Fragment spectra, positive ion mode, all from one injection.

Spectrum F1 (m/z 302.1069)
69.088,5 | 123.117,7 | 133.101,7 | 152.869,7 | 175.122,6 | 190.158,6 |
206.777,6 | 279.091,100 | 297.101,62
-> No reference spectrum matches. No formula scored well. Fragments with one fitting formula: 133.101 C10H13+, 123.117 C9H15+. RT = 526 s

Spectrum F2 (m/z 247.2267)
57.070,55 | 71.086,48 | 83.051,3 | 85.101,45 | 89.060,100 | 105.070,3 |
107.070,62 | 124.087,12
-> [M+H]+ of C14H30O3; a weak lead is 2-(2-decoxyethoxy)ethanol, CCCCCCCCCCOCCOCCO or something close to it. Class: Organooxygen compounds. (p = 0.69). RT = 546 s.
Peak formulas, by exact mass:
107.070 C4H11O3+ (C10H20 lost)
85.101 C6H13+ (C8H18O3 lost)
71.086 C5H11+ (C9H20O3 lost)
57.070 C4H9+ (C10H22O3 lost)
Ranked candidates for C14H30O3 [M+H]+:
2-(2-decoxyethoxy)ethanol, CCCCCCCCCCOCCOCCO: 0.69
something else: 0.31

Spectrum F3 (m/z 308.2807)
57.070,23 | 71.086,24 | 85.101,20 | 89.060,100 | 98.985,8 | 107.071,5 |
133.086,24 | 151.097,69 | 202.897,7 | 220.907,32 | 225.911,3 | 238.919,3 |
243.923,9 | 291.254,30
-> [M+NH4]+ of C16H34O4; a weak lead is 2-[2-(2-decoxyethoxy)ethoxy]ethanol, CCCCCCCCCCOCCOCCOCCO or something close to it. (p = 0.64). RT = 548 s.
Peak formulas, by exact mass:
291.254 C16H35O4+ (NH3 lost)
151.097 C6H15O4+ (C10H23N lost)
107.071 C4H11O3+
85.101 C6H13+
71.086 C5H11+
57.070 C4H9+
Ranked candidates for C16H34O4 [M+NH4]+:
2-[2-(2-decoxyethoxy)ethoxy]ethanol, CCCCCCCCCCOCCOCCOCCO: 0.64
something else: 0.36

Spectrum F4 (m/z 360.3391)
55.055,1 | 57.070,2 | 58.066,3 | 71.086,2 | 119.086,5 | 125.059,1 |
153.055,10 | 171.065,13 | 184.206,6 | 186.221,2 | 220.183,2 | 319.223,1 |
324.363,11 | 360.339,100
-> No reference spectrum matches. No formula scored well. Losses from the precursor: HCl to 324.363. Fragments with one fitting formula: 153.055 C8H9O3+, 125.059 C7H9O2+, 119.086 C9H11+, 71.086 C5H11+, 58.066 C3H8N+, 57.070 C4H9+, 55.055 C4H7+. RT = 548 s

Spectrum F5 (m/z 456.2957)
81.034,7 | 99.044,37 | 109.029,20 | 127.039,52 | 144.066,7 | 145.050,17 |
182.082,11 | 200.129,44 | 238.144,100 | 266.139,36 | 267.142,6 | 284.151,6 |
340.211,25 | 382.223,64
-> Tentative composition C24H42NO7+. (p = 0.77). RT = 573 s.
Peak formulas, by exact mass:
382.223 C20H32NO6+ (C4H10O lost)
340.211 C18H30NO5+ (C6H12O2 lost)
266.139 C14H20NO4+ (C10H22O3 lost)
238.144 C13H20NO3+
200.129 C10H18NO3+
182.082 C9H12NO3+
145.050 C6H9O4+
144.066 C6H10NO3+
127.039 C6H7O3+
109.029 C6H5O2+
99.044 C5H7O2+
81.034 C5H5O+

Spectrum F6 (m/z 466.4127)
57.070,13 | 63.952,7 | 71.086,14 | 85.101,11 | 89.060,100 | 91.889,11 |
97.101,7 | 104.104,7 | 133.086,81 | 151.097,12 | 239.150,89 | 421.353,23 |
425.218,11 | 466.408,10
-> C25H56NO6+; most likely C25H52O6 as [M+NH4]+. No structure assigned. (p = 0.85). RT = 591 s.
Peak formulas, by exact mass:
466.408 precursor
421.353 C23H49O6+ (C2H7N lost)
239.150 C10H23O6+
151.097 C6H15O4+
97.101 C7H13+
85.101 C6H13+
71.086 C5H11+
57.070 C4H9+
Ranked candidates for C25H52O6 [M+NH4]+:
CCCCCCCCCCCCCCCOCCOCCOCCOCCOCCO: 0.29
CCCCCCCCCCCCCC(C)OCCOCCOCCOCCOCCO (in silico): 0.06
something else: 0.65

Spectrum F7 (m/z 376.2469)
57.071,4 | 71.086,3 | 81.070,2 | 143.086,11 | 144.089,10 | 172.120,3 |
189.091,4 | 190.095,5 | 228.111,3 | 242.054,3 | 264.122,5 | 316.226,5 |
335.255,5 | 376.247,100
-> C20H35NNaO4+; most likely C20H35NO4 as [M+Na]+. No structure assigned. Another ion of the same compound would help confirm this. (p = 0.73). RT = 592 s.
Peak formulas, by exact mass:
376.247 precursor
316.226 C18H31NNaO2+ (C2H4O2 lost)
264.122 C12H19NNaO4+ (C8H16 lost)
189.091 C12H13O2+ (C8H22NNaO2 lost)
143.086 C11H11+
81.070 C6H9+
71.086 C5H11+
57.071 C4H9+

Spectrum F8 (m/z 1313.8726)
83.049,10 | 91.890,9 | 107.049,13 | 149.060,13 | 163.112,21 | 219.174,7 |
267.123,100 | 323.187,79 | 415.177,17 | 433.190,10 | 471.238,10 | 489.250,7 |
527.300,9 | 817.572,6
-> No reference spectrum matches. No formula scored well. Fragments with one fitting formula: 163.112 C11H15O+, 107.049 C7H7O+, 83.049 C5H7O+. RT = 610 s

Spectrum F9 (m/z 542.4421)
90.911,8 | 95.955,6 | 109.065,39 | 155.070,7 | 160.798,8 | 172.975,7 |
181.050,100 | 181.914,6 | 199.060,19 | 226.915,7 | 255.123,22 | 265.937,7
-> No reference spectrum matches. No formula scored well. Fragments with one fitting formula: 155.070 C8H11O3+, 109.065 C7H9O+. RT = 660 s

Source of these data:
Organism: Mus musculus
Acquired on: Q Exactive
Study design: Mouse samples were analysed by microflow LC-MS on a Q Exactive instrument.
Preparation in this study: Microflow LC on a Q Exactive.
Method: microflow LC, Q Exactive
Data set: 07192021 samples QE data
Keywords: mouse
Repository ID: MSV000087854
